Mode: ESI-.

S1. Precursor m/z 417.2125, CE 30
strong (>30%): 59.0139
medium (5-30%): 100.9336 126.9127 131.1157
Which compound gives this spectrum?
The ion is C20H33O9-. This scan alone may not settle the call. (p = 0.95). tR 3 s.
Assigned peaks: 59.0139 C2H3O2-

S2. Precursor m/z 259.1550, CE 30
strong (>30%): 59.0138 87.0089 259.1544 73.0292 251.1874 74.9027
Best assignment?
Likely formula C13H24O5 ([M-H]-, ion C13H23O5-). (p = 0.75) The spectrum may be mixed. tR 3 s.
Assigned peaks: 259.1544 C13H23O5- precursor | 87.0089 C3H3O3- (C10H20O2 lost) | 73.0292 C3H5O2- (C10H18O3 lost) | 59.0138 C2H3O2-

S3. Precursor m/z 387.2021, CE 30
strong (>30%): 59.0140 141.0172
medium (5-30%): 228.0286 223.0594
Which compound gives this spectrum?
Tentative composition C19H31O8-. The spectrum may be mixed. tR 2 s.

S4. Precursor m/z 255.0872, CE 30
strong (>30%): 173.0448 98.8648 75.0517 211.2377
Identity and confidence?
The ion is C12H15O6-. The spectrum may be mixed. tR 4 s.

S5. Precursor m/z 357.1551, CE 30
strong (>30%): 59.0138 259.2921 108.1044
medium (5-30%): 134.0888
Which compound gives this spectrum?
The ion is C17H25O8-. This scan alone may not settle the call. Some main peaks are unassigned, so the spectrum may be mixed. The spectrum may be mixed. tR 4 s.

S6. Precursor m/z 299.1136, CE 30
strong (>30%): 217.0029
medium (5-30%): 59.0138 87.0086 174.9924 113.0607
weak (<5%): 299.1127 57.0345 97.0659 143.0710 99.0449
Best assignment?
Tentative composition C14H19O7-. Another ion of the same compound would help confirm this. Some main peaks are unassigned, so the spectrum may be mixed. The spectrum may be mixed. tR 5 s.

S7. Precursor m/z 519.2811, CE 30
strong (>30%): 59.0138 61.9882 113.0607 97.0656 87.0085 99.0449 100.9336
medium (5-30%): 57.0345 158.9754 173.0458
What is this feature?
Tentative composition C25H43O11-. This scan alone may not settle the call. (p = 0.73) The spectrum may be mixed. tR 6 s.
Assigned peaks: 173.0458 C7H9O5- | 113.0607 C6H9O2- | 99.0449 C5H7O2- | 97.0656 C6H9O- | 87.0085 C3H3O3- | 59.0138 C2H3O2- | 57.0345 C3H5O-

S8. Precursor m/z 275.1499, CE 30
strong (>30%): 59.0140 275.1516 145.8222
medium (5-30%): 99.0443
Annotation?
Tentative composition C13H23O6-. This scan alone may not settle the call. (p = 0.88). tR 3 s.
Assigned peaks: 275.1516 C13H23O6- precursor | 99.0443 C5H7O2- (C8H16O4 lost) | 59.0140 C2H3O2-

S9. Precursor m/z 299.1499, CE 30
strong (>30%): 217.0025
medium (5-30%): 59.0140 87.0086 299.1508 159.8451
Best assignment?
Tentative composition C15H23O6-. Another ion of the same compound would help confirm this. Some main peaks are unassigned, so the spectrum may be mixed. The spectrum may be mixed. tR 3 s.

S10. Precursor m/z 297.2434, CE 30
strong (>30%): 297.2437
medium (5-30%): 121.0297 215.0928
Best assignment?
Tentative composition C18H33O3-. This scan alone may not settle the call. tR 2 s.

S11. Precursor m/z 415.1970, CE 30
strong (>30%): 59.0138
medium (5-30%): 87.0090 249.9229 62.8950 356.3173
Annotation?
Tentative composition C20H31O9-. (p = 0.72) The spectrum may be mixed. tR 3 s.
Assigned peaks: 87.0090 C3H3O3- | 59.0138 C2H3O2-

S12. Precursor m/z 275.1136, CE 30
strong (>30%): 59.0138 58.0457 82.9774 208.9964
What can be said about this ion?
The ion is C12H19O7-. This scan alone may not settle the call. Some main peaks are unassigned, so the spectrum may be mixed. The spectrum may be mixed. tR 5 s.

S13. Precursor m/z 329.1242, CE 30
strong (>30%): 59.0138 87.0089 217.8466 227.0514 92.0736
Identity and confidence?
Tentative composition C15H21O8-. This scan alone may not settle the call. (p = 0.86) The spectrum may be mixed. tR 6 s.
Assigned peaks: 87.0089 C3H3O3- | 59.0138 C2H3O2-

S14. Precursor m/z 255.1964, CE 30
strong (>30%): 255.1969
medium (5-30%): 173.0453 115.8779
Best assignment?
The ion is C15H27O3-. This scan alone may not settle the call. The spectrum may be mixed. tR 2 s.

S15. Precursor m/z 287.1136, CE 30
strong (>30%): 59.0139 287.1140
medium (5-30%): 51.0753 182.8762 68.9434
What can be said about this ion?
The ion is C13H19O7-. This scan alone may not settle the call. (p = 0.92) The spectrum may be mixed. tR 3 s.
Assigned peaks: 287.1140 C13H19O7- precursor | 59.0139 C2H3O2-

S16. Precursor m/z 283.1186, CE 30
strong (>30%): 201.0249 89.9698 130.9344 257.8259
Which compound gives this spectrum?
Tentative composition C14H19O6-. This scan alone may not settle the call. The spectrum may be mixed. tR 3 s.

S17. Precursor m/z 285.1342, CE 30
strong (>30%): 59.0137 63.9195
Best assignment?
The ion is C14H21O6-. This scan alone may not settle the call. (p = 0.97) The spectrum may be mixed. tR 3 s.
Assigned peaks: 59.0137 C2H3O2-

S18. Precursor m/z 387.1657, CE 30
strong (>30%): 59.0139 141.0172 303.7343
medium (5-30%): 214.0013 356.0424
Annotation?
Tentative composition C18H27O9-. The spectrum may be mixed. tR 3 s.

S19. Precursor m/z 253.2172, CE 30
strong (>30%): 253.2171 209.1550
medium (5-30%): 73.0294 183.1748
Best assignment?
Likely formula C16H30O2 ([M-H]-, ion C16H29O2-). (p = 0.76). tR 2 s.
Assigned peaks: 253.2171 C16H29O2- precursor | 209.1550 C13H21O2- (C3H8 lost) | 183.1748 C12H23O- (C4H6O lost) | 73.0294 C3H5O2- (C13H24 lost)

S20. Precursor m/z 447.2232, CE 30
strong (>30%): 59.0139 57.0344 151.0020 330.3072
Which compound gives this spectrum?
Tentative composition C21H35O10-. (p = 0.62). tR 3 s.
Assigned peaks: 59.0139 C2H3O2- | 57.0344 C3H5O-

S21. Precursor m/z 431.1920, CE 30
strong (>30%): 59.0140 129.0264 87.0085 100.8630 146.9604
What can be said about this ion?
The ion is C20H31O10-. This scan alone may not settle the call. (p = 0.93) The spectrum may be mixed. tR 4 s.
Assigned peaks: 87.0085 C3H3O3- | 59.0140 C2H3O2-

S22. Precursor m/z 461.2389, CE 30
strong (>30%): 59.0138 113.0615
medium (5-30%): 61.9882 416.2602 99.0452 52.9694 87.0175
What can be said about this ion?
Tentative composition C22H37O10-. (p = 0.83) The spectrum may be mixed. tR 3 s.
Assigned peaks: 113.0615 C6H9O2- | 99.0452 C5H7O2- | 59.0138 C2H3O2-

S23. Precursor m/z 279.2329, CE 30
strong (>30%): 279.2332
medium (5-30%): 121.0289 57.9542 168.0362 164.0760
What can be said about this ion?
The ion is C18H31O2-. This scan alone may not settle the call. tR 2 s.

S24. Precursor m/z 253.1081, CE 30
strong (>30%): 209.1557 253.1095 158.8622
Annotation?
Tentative composition C13H17O5-. Another ion of the same compound would help confirm this. The spectrum may be mixed. tR 5 s.

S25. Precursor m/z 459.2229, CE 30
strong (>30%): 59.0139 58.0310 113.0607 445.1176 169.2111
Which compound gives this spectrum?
Tentative composition C22H35O10-. (p = 0.62) The spectrum may be mixed. tR 6 s.
Assigned peaks: 113.0607 C6H9O2- | 59.0139 C2H3O2-

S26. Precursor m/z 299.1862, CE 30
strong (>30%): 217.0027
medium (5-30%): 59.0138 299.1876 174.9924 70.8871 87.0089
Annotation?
Tentative composition C16H27O5-. Another ion of the same compound would help confirm this. Some main peaks are unassigned, so the spectrum may be mixed. The spectrum may be mixed. tR 6 s.

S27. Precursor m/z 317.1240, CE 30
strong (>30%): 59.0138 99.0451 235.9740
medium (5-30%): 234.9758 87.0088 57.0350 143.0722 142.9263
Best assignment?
The ion is C14H21O8-. This scan alone may not settle the call. (p = 0.95) The spectrum may be mixed. tR 3 s.
Assigned peaks: 143.0722 C7H11O3- (C7H10O5 lost) | 99.0451 C5H7O2- | 87.0088 C3H3O3- | 59.0138 C2H3O2- | 57.0350 C3H5O-

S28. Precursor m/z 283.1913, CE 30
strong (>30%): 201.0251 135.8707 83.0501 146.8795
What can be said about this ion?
The ion is C16H27O4-. This scan alone may not settle the call. The spectrum may be mixed. tR 7 s.

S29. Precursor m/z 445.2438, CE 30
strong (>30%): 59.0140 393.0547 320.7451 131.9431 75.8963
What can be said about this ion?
Tentative composition C22H37O9-. This scan alone may not settle the call. Some main peaks are unassigned, so the spectrum may be mixed. The spectrum may be mixed. tR 5 s.

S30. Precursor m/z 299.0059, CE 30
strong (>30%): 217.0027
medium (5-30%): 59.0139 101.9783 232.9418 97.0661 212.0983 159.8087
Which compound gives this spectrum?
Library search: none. No confident formula. The spectrum may be mixed. tR 4 s.

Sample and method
Species: Caenorhabditis elegans
Instrument: Thermo Orbitrap ID-X Tribrid
Material: whole worms (day 1 adults)
Method: negative mode lipidomics, C18
Medium: NGM plates with OP50, 51 mM NaCl
Time: day 1 adult
Genotype: wild type
This injection: sample source: C.Elegans tissue
Project: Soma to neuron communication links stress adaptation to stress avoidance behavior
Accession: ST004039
